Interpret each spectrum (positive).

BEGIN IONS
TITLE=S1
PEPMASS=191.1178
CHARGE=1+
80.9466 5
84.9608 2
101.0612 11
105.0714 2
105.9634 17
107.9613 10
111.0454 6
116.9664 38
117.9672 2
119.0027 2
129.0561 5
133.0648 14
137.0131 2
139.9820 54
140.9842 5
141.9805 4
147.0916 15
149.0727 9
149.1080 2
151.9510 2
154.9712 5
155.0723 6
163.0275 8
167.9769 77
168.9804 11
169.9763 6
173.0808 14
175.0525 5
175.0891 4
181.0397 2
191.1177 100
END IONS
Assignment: Ion formula probably C11H15N2O+. A better scan would help confirm this. Much of the strong signal is not assigned to this ion. Eluted at 69 s.

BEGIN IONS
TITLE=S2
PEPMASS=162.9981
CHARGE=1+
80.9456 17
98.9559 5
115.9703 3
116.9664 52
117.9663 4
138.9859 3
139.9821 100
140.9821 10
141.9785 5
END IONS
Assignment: Reads as inorganic or metal-containing ion. (p = 0.80). Eluted at 66 s.

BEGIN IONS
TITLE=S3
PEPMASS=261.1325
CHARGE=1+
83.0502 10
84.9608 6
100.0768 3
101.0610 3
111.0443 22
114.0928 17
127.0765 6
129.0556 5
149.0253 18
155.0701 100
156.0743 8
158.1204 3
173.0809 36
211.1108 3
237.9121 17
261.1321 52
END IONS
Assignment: Reads as magnesium adduct ion (MgC12H19N3O2+). (p = 0.65). Eluted at 71 s.

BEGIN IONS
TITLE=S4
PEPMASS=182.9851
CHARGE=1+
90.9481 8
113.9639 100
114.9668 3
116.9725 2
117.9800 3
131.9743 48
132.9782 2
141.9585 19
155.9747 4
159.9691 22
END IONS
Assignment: Reads as inorganic or metal-containing ion. (p = 0.80). Eluted at 70 s.

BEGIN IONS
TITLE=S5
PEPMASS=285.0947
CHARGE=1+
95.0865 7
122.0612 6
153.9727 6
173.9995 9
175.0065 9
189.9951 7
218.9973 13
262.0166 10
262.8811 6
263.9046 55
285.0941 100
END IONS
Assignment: Ion formula probably C11H18NaO7+. Another ion of the same compound would help confirm this. Eluted at 72 s.

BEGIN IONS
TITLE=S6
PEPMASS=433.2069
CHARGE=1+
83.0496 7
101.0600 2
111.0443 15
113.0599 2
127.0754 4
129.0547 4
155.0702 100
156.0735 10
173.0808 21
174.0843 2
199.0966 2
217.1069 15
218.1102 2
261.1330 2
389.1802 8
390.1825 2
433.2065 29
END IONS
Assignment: [M+H]+ of C20H32O10; best candidate, uncertain: 1,4,7,14,17,20-hexaoxacyclohexacosane-8,13,21,26-tetrone, O=C1CCCCC(=O)OCCOCCOC(=O)CCCCC(=O)OCCOCCO1. (p = 0.67). Eluted at 69 s.
Assigned peaks: 83.0496 = C5H7O+; 111.0443 = C6H7O2+; 127.0754 = C7H11O2+; 129.0547 = C6H9O3+; 173.0808 = C8H13O4+; 217.1069 = C10H17O5+; 389.1802 = C18H29O9+ (C2H4O lost); 433.2065 = C20H33O10+ precursor
Structure candidates for C20H32O10 [M+H]+, most likely first: 1,4,7,14,17,20-hexaoxacyclohexacosane-8,13,21,26-tetrone, O=C1CCCCC(=O)OCCOCCOC(=O)CCCCC(=O)OCCOCCO1 0.67; none of these 0.33

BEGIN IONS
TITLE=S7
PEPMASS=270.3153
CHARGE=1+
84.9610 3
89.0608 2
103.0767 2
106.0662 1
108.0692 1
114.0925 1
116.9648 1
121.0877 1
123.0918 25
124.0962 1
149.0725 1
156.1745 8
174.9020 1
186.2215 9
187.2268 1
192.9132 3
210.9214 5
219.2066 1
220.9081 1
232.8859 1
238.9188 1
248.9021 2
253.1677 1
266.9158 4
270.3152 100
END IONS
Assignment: Ion formula C18H40N+; adduct and structure open. A better scan would help confirm this. Eluted at 66 s.

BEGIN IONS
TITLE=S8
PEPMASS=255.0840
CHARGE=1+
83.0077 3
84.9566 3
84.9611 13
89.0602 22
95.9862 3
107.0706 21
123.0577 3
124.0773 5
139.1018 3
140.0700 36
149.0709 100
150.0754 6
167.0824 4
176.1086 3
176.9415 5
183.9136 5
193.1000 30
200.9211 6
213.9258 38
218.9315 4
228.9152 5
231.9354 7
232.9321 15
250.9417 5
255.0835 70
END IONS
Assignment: Fragments with one fitting formula: 107.0706 C4H11O3+, 89.0602 C4H9O2+. No formula scored well. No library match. Eluted at 68 s.

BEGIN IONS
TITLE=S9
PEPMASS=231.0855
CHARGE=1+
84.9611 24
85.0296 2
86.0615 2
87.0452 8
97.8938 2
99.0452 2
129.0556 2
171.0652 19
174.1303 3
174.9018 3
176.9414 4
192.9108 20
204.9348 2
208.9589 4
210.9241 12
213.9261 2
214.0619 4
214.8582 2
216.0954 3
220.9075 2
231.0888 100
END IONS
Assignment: Precursor loses C2H4O2 to 171.0652. Fragments with one fitting formula: 87.0452 C4H7O2+, 86.0615 C4H8NO+, 85.0296 C4H5O2+. No formula scored well. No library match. Eluted at 69 s.

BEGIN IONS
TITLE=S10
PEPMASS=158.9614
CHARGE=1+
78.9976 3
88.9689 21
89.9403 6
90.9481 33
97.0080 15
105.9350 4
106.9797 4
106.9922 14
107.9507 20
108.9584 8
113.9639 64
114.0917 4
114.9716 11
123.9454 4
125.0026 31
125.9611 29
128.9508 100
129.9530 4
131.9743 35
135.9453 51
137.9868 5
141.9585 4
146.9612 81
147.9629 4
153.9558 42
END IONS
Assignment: Reads as inorganic or metal-containing ion. (p = 0.80). Eluted at 71 s.

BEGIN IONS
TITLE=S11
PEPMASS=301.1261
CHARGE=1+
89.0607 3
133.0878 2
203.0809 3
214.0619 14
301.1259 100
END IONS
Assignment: Likely formula C13H18N4O3 ([M+Na]+, ion C13H18N4NaO3+). Another ion of the same compound would help confirm this. (p = 0.77). Eluted at 71 s.
Assigned peaks: 214.0619 = C11H8N3O2+ (C2H10NNaO lost); 301.1259 = C13H18N4NaO3+ precursor

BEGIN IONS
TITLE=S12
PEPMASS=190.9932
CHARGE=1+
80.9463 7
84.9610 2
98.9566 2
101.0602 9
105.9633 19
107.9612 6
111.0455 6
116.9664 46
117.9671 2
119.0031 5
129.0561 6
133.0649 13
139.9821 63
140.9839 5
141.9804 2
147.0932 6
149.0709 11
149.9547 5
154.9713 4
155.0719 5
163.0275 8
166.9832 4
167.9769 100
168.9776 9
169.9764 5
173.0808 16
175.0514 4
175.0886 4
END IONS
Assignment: Reads as inorganic or metal-containing ion. (p = 0.80). Eluted at 72 s.

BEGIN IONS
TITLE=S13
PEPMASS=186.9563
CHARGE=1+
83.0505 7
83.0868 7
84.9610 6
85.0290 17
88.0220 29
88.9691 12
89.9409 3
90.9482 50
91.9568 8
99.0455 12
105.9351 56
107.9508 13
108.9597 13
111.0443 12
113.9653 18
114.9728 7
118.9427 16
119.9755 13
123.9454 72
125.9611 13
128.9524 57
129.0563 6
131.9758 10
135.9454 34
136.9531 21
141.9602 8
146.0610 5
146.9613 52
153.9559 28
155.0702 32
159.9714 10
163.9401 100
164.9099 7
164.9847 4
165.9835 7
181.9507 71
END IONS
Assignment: Reads as inorganic or metal-containing ion. (p = 0.80). Eluted at 65 s.

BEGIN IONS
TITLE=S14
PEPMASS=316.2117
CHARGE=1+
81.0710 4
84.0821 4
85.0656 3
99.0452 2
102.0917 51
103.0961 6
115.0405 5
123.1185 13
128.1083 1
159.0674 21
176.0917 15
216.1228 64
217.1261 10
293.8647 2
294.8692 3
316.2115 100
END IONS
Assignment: [M+H]+ of C16H29NO5; best candidate, uncertain: COC(=O)CCC(=O)OCCN1C(C)(C)CC(O)CC1(C)C. (p = 0.63). Eluted at 68 s.
Assigned peaks: 81.0710 = C6H9+; 84.0821 = C5H10N+; 85.0656 = C5H9O+; 102.0917 = C5H12NO+; 115.0405 = C5H7O3+; 123.1185 = C9H15+; 176.0917 = C7H14NO4+; 216.1228 = C10H18NO4+; 316.2115 = C16H30NO5+ precursor
Structure candidates for C16H29NO5 [M+H]+, most likely first: COC(=O)CCC(=O)OCCN1C(C)(C)CC(O)CC1(C)C 0.63; C=C(CC(=O)OC)OOCCN1C(C)(C)CC(O)CC1(C)C 0.06; COC(=O)CCC(=O)OCCN1C(C)(C)CCC(O)C1(C)C 0.03; none of these 0.28

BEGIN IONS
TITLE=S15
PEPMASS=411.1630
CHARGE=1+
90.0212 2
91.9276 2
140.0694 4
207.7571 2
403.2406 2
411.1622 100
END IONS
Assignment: Ion formula C18H28NaO9+; adduct and structure open. Another ion of the same compound would help confirm this. Eluted at 67 s.

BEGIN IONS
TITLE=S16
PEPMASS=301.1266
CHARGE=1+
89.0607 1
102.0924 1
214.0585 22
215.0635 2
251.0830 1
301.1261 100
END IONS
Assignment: Likely formula C13H18N4O3 ([M+Na]+, ion C13H18N4NaO3+). Another ion of the same compound would help confirm this. (p = 0.82). Eluted at 65 s.
Assigned peaks: 102.0924 = C5H12NO+; 214.0585 = C9H9N3NaO2+ (C4H9NO lost); 301.1261 = C13H18N4NaO3+ precursor

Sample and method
Sample origin: Homo sapiens
MS platform: Q Exactive
Study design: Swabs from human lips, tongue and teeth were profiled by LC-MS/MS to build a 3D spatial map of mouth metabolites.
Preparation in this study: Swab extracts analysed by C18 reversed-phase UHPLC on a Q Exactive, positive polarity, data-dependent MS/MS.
Material: mouth swab
Method: C18 RP-UHPLC, Q Exactive, positive mode
Dataset: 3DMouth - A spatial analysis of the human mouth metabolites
Keywords: Human, Swab, Mouth, Teeth
